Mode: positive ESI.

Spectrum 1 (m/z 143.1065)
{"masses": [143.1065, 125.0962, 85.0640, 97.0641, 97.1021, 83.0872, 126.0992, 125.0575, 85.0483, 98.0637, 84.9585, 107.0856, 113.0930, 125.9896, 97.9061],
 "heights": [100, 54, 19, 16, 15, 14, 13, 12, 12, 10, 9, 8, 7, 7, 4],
 "ion": ["C8H15O2+ precursor", "C8H13O+ (H2O lost)", "C5H9O+ (C3H6O lost)", "C6H9O+ (C2H6O lost)", "C7H13+ (CH2O2 lost)", "", "", "", "", "", "", "C8H11+ (2 H2O lost)", "", "", ""]}
Assignment: Ion C8H15O2+, likely [M+H]+ of C8H14O2; structure open. This scan alone may not settle the call. tR 1.8 min.
Structure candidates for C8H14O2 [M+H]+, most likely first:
  gamma-Octanolactone, CCCCC1CCC(=O)O1 (0.09)
  3,6-Octanedione, CCC(=O)CCC(=O)CC (0.04)
  6-methylheptane-2,5-dione, CC(=O)CCC(=O)C(C)C (0.03)
  3-methylheptane-2,6-dione, CC(=O)CCC(C)C(C)=O (0.03)
  2,5-Octanedione, CCCC(=O)CCC(C)=O (0.03)
  other (0.78)

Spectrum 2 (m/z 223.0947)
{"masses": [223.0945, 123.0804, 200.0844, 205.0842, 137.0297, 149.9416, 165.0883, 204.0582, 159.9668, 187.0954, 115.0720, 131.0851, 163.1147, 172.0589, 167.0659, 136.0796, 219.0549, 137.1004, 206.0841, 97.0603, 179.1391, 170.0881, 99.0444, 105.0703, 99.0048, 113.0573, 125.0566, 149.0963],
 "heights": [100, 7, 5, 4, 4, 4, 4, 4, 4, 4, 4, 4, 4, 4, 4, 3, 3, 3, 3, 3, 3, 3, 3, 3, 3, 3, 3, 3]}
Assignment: Ion formula probably C10H16NaO4+. tR 1.9 min.

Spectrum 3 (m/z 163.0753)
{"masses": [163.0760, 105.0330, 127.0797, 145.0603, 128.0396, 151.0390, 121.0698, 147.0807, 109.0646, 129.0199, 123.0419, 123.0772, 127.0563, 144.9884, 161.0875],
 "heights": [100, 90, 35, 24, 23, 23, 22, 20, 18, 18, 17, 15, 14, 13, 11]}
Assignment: Ion C10H11O2+, likely [M+H]+ of C10H10O2; structure open. tR 1.9 min.

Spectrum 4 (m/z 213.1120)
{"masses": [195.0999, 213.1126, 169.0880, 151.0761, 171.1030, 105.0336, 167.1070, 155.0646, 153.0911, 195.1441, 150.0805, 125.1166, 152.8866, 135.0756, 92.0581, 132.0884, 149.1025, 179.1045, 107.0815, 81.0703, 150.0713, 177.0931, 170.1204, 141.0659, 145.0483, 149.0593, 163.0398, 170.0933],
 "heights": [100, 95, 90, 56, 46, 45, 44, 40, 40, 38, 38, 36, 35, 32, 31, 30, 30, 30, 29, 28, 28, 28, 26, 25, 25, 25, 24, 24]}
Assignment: The ion is C11H17O4+. Some main peaks are unassigned, so the spectrum may be mixed. tR 1.9 min.

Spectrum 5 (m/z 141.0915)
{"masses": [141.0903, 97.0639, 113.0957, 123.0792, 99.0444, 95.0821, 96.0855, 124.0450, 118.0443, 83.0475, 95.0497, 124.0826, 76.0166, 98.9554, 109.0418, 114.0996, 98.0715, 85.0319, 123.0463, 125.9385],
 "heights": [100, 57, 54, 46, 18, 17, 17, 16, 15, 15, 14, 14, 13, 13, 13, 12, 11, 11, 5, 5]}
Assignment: The ion is C8H13O2+. tR 1.9 min.

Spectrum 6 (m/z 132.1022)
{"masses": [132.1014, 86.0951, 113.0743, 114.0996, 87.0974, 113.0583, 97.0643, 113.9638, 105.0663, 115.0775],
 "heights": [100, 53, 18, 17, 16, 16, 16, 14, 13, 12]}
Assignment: The ion is C6H14NO2+. tR 2.0 min.

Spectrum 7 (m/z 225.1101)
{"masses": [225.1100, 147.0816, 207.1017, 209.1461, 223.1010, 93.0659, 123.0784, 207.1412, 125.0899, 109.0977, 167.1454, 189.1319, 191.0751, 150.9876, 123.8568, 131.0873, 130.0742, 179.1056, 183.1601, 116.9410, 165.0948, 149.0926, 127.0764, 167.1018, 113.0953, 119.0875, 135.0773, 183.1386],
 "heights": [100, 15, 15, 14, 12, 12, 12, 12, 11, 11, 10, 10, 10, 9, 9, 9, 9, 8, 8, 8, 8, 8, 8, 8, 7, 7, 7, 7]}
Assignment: Ion formula probably C10H18NaO4+. tR 2.0 min.

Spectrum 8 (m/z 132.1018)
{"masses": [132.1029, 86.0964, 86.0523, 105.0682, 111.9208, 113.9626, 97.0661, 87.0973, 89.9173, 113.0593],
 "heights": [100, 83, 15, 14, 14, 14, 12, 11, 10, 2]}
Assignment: Ion C6H14NO2+, likely [M+H]+ of C6H13NO2; structure open. tR 2.0 min.

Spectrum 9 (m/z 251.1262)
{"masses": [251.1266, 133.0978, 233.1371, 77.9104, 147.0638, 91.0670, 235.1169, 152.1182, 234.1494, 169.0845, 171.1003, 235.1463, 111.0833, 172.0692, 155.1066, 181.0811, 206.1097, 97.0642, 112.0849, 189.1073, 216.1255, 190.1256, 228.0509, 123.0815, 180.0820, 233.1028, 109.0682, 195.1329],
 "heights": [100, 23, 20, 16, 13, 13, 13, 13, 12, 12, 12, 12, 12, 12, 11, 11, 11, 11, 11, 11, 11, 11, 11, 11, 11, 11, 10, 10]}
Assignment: Ion formula probably C12H20NaO4+. tR 2.0 min.

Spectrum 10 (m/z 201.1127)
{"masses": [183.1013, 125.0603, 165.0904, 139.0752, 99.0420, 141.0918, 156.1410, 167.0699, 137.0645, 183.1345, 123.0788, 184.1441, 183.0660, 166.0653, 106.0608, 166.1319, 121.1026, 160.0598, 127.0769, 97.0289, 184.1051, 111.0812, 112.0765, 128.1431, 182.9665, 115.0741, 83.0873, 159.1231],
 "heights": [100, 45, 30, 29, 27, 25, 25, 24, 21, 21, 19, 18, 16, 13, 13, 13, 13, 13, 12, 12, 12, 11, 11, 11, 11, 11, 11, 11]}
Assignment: The ion is C10H17O4+. tR 2.0 min.

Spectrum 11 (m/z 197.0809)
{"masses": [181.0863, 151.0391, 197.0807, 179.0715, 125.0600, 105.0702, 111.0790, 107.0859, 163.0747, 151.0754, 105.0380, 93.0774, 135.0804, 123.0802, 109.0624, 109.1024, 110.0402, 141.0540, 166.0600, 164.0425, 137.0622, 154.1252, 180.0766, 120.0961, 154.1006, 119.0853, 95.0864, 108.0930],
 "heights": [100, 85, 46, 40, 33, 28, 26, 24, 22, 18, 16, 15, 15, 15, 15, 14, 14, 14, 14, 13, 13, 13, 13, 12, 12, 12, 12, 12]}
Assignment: Ion C10H13O4+, likely [M+H]+ of C10H12O4; structure open. tR 2.1 min.

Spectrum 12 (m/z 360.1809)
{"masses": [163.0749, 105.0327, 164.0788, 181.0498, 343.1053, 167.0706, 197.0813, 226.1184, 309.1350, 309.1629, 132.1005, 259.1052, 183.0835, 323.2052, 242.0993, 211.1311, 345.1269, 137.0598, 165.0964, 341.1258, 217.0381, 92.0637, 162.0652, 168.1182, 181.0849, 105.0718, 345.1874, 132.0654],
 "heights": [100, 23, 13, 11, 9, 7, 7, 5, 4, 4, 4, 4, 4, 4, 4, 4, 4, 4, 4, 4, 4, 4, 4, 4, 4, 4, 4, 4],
 "ion": ["C10H11O2+ (C10H15NO3 lost)", "C7H5O+", "", "C9H9O4+ (C11H17NO lost)", "", "C9H11O3+ (C11H15NO2 lost)", "C10H13O4+ (C10H13NO lost)", "", "", "", "", "", "", "", "", "", "", "", "", "", "", "", "", "", "", "", "", ""]}
Assignment: Ion formula probably C20H26NO5+. tR 2.1 min.

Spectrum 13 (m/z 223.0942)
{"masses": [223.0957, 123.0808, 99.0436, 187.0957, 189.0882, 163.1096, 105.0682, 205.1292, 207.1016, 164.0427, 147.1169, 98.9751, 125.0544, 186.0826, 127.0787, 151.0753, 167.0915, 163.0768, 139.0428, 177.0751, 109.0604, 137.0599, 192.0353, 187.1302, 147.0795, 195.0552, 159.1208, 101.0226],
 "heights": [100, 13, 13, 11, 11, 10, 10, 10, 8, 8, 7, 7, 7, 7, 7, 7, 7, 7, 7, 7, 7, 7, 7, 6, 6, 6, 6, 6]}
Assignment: Ion formula probably C10H16NaO4+. tR 2.1 min.

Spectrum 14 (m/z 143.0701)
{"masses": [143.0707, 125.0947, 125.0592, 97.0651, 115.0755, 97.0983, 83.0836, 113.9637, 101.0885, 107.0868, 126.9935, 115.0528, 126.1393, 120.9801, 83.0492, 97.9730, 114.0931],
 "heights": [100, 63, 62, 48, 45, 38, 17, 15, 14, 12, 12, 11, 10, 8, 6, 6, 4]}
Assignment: Ion formula probably C7H11O3+. tR 2.1 min.

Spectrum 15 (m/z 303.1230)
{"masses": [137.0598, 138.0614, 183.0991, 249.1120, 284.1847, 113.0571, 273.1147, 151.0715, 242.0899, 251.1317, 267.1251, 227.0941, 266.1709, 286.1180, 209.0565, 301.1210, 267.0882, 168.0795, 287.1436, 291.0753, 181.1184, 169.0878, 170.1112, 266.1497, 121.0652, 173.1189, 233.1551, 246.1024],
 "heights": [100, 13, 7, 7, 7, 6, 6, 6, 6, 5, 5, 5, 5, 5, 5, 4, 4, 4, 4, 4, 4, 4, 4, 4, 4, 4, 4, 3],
 "ion": ["C8H9O2+ (C9H10O3 lost)", "", "", "C14H17O4+ (C3H2O lost)", "", "", "", "", "", "", "", "", "", "", "", "", "", "", "", "", "", "", "", "", "", "", "", ""]}
Assignment: Ion C17H19O5+, likely [M+H]+ of C17H18O5; structure open. tR 2.1 min.
Structure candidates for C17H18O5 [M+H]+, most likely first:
  Griffithane D, COC1=CC(=O)C(CCCc2ccc(O)c(OC)c2)=CC1=O (0.10)
  other (0.90)

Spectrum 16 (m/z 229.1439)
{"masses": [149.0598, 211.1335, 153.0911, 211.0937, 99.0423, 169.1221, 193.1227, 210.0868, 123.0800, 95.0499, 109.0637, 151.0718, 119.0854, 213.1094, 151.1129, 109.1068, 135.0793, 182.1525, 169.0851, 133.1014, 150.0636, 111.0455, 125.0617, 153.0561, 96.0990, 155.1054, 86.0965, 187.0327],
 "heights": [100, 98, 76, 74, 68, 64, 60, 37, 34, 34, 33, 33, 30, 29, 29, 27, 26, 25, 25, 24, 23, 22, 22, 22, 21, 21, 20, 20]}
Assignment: Precursor loses H2O to 211.1335, 2 H2O to 193.1227, C2H4O2 to 169.1221. By mass alone: 95.0499 C6H7O+, 86.0965 C5H12N+. Often a marker: 86.0965 (leucine or isoleucine immonium); isomers are possible. No formula scored well. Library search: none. tR 2.2 min.

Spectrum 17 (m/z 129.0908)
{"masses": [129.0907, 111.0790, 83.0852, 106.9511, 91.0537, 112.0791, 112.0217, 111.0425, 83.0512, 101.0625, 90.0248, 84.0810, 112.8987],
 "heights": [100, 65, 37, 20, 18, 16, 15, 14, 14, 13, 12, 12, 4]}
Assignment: Precursor loses H2O to 111.0790, CH2O2 to 83.0852. By mass alone: 84.0810 C5H10N+, 83.0852 C6H11+. Often a marker: 84.0810 (lysine or pipecolate immonium); isomers are possible. No formula scored well. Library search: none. tR 2.2 min.

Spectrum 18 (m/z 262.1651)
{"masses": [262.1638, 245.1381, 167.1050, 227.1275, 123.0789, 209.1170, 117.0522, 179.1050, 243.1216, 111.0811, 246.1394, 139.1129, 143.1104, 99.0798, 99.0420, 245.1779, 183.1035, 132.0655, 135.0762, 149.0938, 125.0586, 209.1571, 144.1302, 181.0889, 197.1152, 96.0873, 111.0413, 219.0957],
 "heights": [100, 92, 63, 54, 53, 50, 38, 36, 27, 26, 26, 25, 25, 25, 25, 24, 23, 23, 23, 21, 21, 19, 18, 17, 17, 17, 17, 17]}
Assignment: Ion formula probably C12H24NO5+. This scan alone may not settle the call. tR 2.3 min.

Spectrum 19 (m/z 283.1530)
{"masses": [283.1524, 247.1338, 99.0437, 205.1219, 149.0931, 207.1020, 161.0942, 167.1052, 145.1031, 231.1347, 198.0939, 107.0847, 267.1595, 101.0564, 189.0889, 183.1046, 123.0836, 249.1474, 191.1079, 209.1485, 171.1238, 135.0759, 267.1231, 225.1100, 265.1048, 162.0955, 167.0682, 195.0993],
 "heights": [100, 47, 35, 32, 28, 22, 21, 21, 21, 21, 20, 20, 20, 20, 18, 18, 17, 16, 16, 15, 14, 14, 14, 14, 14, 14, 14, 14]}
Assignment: Ion formula probably C15H23O5+. This scan alone may not settle the call. tR 2.3 min.

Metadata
Organism: Homo sapiens
Instrument: maXis
Preparation in this study: Swabs of body sites and surfboard extracted; C18 reversed-phase LC-MS in positive mode on a maXis QTOF.
Method: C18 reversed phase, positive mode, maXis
Material: skin swab: Head
Title: Surferbiome Ireland
Keywords: surfer, american gut
